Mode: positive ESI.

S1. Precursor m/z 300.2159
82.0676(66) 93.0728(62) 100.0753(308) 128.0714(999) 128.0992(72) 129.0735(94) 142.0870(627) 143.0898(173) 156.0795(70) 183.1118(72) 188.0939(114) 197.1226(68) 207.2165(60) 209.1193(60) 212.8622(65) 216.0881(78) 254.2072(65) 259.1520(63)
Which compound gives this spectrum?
Likely formula C16H29NO4 ([M+H]+, ion C16H30NO4+). Observed at 4.5 min.
Annotated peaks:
100.0753 C5H10NO+
128.0714 C6H10NO2+ (C10H20O2 lost)
142.0870 C7H12NO2+ (C9H18O2 lost)
156.0795 C11H10N+ (C5H20O4 lost)

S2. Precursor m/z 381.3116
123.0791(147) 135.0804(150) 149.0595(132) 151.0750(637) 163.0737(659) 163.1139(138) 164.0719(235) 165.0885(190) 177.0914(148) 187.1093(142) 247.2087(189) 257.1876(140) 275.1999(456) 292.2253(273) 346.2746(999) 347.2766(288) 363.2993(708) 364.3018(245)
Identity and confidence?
Ion formula probably C22H41N2O3+. Observed at 5.1 min.
Annotated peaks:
123.0791 C8H11O+
135.0804 C9H11O+
149.0595 C9H9O2+
151.0750 C9H11O2+
163.0737 C10H11O2+
165.0885 C10H13O2+
177.0914 C11H13O2+
187.1093 C13H15O+ (C9H26N2O2 lost)
257.1876 C13H25N2O3+ (C9H16 lost)
292.2253 C18H30NO2+ (C4H11NO lost)
346.2746 C22H36NO2+ (H2O + NH3 lost)
363.2993 C22H39N2O2+ (H2O lost)

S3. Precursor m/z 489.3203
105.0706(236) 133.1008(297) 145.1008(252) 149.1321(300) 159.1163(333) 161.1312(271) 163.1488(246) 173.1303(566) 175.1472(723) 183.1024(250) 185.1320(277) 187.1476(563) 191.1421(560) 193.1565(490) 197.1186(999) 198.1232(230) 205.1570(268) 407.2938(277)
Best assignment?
Likely formula C29H44O6 ([M+H]+, ion C29H45O6+). Observed at 5.0 min.
Chance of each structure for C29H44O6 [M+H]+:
CC1(C)CCC2(C(=O)O)CCC3=C(CCC4C3(C)CCC3C4(C)CC(O)C(O)C3(C)C(=O)O)C2C1 (15%)
something else (85%)
Annotated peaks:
105.0706 C8H9+
133.1008 C10H13+
145.1008 C11H13+
149.1321 C11H17+
159.1163 C12H15+
161.1312 C12H17+
163.1488 C12H19+
173.1303 C13H17+
175.1472 C13H19+
183.1024 C10H15O3+
185.1320 C14H17+
187.1476 C14H19+
191.1421 C13H19O+
193.1565 C13H21O+
197.1186 C11H17O3+
205.1570 C14H21O+
407.2938 C28H39O2+ (CH6O4 lost)

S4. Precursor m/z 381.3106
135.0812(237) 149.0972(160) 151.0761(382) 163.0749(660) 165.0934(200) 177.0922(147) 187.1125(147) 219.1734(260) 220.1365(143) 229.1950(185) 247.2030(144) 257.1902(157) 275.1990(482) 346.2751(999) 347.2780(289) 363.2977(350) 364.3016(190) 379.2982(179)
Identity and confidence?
Ion formula probably C22H41N2O3+. Observed at 5.1 min.
Annotated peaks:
135.0812 C9H11O+
149.0972 C10H13O+
151.0761 C9H11O2+
163.0749 C10H11O2+
177.0922 C11H13O2+
187.1125 C13H15O+ (C9H26N2O2 lost)
219.1734 C15H23O+ (C7H18N2O2 lost)
346.2751 C22H36NO2+ (H2O + NH3 lost)
363.2977 C22H39N2O2+ (H2O lost)

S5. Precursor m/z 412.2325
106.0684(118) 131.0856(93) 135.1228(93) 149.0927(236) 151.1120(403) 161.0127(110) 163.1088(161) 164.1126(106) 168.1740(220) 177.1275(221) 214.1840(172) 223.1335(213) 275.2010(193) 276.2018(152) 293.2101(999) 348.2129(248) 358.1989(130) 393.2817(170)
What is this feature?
Ion formula probably C21H34NO7+. A better scan would help confirm this. Observed at 5.0 min.
Annotated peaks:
131.0856 C10H11+
151.1120 C10H15O+
168.1740 C11H22N+
177.1275 C12H17O+
223.1335 C13H19O3+ (C8H15NO4 lost)
275.2010 C18H27O2+ (C3H7NO5 lost)
293.2101 C18H29O3+ (C3H5NO4 lost)
348.2129 C20H30NO4+ (CH2O2 + H2O lost)
358.1989 C21H28NO4+ (3 H2O lost)

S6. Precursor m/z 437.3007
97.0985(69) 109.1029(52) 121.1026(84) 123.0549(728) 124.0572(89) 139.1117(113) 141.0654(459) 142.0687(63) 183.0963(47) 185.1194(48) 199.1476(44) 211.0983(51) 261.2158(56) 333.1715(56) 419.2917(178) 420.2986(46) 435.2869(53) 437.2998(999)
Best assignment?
Likely formula C24H40N2O5 ([M+H]+, ion C24H41N2O5+). Observed at 4.9 min.
Annotated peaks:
123.0549 C6H7N2O+
139.1117 C9H15O+
141.0654 C6H9N2O2+
183.0963 C5H15N2O5+
199.1476 C15H19+
261.2158 C13H29N2O3+ (C11H12O2 lost)
419.2917 C24H39N2O4+ (H2O lost)
437.2998 precursor

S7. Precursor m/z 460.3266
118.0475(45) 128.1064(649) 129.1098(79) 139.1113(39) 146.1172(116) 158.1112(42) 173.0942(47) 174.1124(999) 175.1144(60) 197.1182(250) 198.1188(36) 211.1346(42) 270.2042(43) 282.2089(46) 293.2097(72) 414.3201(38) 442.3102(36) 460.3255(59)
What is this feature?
Unknown. Observed at 4.6 min.

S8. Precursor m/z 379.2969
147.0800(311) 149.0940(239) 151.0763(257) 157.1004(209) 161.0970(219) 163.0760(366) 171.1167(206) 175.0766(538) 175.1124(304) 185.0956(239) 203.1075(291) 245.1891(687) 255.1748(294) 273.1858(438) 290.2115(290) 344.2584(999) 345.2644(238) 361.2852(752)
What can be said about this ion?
Ion formula probably C22H39N2O3+. Observed at 4.8 min.
Annotated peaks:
147.0800 C10H11O+
149.0940 C10H13O+
151.0763 C9H11O2+
157.1004 C12H13+
161.0970 C11H13O+
163.0760 C10H11O2+
171.1167 C13H15+
175.1124 C12H15O+
185.0956 C13H13O+ (C9H26N2O2 lost)
203.1075 C13H15O2+ (C9H24N2O lost)
245.1891 C17H25O+ (C5H14N2O2 lost)
290.2115 C18H28NO2+ (C4H11NO lost)
344.2584 C22H34NO2+ (H2O + NH3 lost)
361.2852 C22H37N2O2+ (H2O lost)

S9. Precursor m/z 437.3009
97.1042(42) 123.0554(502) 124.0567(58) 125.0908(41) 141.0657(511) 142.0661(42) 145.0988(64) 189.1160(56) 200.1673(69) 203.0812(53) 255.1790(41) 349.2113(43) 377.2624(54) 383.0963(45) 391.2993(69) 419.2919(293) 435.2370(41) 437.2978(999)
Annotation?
Likely formula C24H40N2O5 ([M+H]+, ion C24H41N2O5+). A better scan would help confirm this. Observed at 5.0 min.
Annotated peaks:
123.0554 C6H7N2O+
141.0657 C6H9N2O2+
145.0988 C11H13+
203.0812 C11H11N2O2+
349.2113 C19H29N2O4+ (C5H12O lost)
377.2624 C23H37O4+ (CH4N2O lost)
419.2919 C24H39N2O4+ (H2O lost)
437.2978 precursor

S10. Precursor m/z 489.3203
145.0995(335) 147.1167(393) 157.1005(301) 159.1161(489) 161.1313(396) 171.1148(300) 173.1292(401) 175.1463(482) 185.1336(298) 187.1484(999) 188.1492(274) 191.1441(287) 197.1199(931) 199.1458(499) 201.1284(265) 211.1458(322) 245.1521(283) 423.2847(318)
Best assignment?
Ion formula probably C29H45O6+. Observed at 5.0 min.
Annotated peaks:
145.0995 C11H13+
147.1167 C11H15+
157.1005 C12H13+
159.1161 C12H15+
161.1313 C12H17+
171.1148 C13H15+
175.1463 C13H19+
185.1336 C14H17+
187.1484 C14H19+
191.1441 C13H19O+
199.1458 C15H19+
201.1284 C14H17O+
211.1458 C16H19+
245.1521 C16H21O2+
423.2847 C28H39O3+ (CH6O3 lost)

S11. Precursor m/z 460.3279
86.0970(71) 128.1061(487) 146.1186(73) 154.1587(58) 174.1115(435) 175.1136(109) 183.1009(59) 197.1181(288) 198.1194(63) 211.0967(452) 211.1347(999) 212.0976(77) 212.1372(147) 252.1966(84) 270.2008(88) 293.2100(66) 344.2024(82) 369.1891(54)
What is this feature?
Fragments with one fitting formula: 154.1587 C10H20N+, 146.1186 C7H16NO2+, 86.0970 C5H12N+. Observed at 4.5 min.

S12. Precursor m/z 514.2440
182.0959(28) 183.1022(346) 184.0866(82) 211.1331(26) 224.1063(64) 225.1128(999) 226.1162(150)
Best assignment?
Tentative formulas, best first: C28H36NO8+ 0.11. Observed at 4.7 min.

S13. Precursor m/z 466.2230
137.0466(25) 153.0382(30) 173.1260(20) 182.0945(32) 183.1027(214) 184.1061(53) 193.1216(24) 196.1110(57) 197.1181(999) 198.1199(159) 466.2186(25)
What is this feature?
Ion formula probably C30H29N2O3+. The selected precursor is its M+1 isotope peak. Observed at 4.5 min.

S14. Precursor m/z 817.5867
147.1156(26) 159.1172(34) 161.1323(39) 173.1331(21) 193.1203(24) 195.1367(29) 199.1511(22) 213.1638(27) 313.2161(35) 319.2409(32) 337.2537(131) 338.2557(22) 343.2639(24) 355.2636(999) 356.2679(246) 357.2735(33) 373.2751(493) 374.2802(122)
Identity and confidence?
The ion is C48H81O10+. A better scan would help confirm this. Observed at 4.8 min.
Annotated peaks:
355.2636 C24H35O2+
373.2751 C24H37O3+

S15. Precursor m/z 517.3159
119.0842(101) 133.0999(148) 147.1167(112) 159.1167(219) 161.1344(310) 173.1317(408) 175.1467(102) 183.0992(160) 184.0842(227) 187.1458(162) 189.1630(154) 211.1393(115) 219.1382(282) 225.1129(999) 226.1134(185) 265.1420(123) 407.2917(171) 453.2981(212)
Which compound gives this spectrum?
Ion formula probably C30H45O7+. Observed at 5.1 min.
Annotated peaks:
119.0842 C9H11+
133.0999 C10H13+
147.1167 C11H15+
159.1167 C12H15+
173.1317 C13H17+
175.1467 C13H19+
183.0992 C10H15O3+
187.1458 C14H19+
189.1630 C14H21+
219.1382 C14H19O2+
225.1129 C12H17O4+
265.1420 C15H21O4+
407.2917 C28H39O2+ (C2H6O5 lost)
453.2981 C29H41O4+ (CH2O2 + H2O lost)

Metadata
Species: Mus musculus
Mass spectrometer: impact
Study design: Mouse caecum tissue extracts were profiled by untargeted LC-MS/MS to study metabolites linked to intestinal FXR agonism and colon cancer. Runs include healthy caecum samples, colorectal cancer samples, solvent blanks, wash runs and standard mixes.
Material: caecum tissue
Health: healthy
Method: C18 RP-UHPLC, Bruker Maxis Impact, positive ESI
Extract: methanol-water (1:1)
Data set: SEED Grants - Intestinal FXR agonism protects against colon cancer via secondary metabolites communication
